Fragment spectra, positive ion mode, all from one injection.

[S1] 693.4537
125.095 4
171.101 2
189.112 2 C9H17O4+
211.093 10 C9H16NaO4+
227.128 2 C12H19O4+
309.279 2
311.293 12 C20H39O2+
312.292 3
321.237 3 C18H34NaO3+
437.212 9 C21H34NaO8+
438.218 4
483.368 3
505.349 14
506.349 7
690.457 2
691.434 5
691.502 6
691.601 2
693.454 100 precursor
Call: Ion formula probably C37H66NaO10+. RT 11.0 min.

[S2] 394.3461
134.097 21 C9H12N+
322.252 6 C23H32N+ (*C(C)(C)c1ccc(Nc2ccc(C(C)(C)CC(C)(C)C)cc2)cc1)
323.259 5
394.346 100 precursor
Call: [M+H]+ of C28H43N, probably DODPA, CC(C)(C)CC(C)(C)c1ccc(Nc2ccc(C(C)(C)CC(C)(C)C)cc2)cc1. Class: Benzene and substituted derivatives. RT 12.0 min.
Structure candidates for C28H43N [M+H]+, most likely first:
  0.71 DODPA, CC(C)(C)CC(C)(C)c1ccc(Nc2ccc(C(C)(C)CC(C)(C)C)cc2)cc1
  0.12 CCCCCC(C)(C)c1ccc(Nc2ccc(C(C)(C)CCCCC)cc2)cc1
  0.04 CCC(C)(C)C(C)(C)c1ccc(Nc2ccc(C(C)(C)C(C)(C)CC)cc2)cc1
  0.13 other

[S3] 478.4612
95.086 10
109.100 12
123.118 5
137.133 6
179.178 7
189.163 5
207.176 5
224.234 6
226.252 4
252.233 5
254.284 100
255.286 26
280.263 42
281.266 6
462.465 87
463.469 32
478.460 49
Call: Candidate ion formulas, none certain: C31H60NO2+ 0.68. Under C31H60NO2+: fragments: 280.263 C18H34NO+, 254.284 C17H36N+, 252.233 C16H30NO+, 226.252 C15H32N+, 224.234 C15H30N+, 207.176 C14H23O+, 189.163 C14H21+, 179.178 C13H23+, 137.133 C10H17+, 123.118 C9H15+, 109.100 C8H13+, 95.086 C7H11+. RT 12.8 min.

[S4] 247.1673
107.061 9 C6H7N2+
124.087 100 C6H10N3+
125.091 7
148.087 32 C8H10N3+
165.114 12 C8H13N4+
189.113 5 C10H13N4+
Call: Ion formula probably C12H19N6+. RT 14.2 min.

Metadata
Species named by the depositors: Homo sapiens
Instrument: maXis
Material: child mattress dust
Project: Mattress Dust
MassIVE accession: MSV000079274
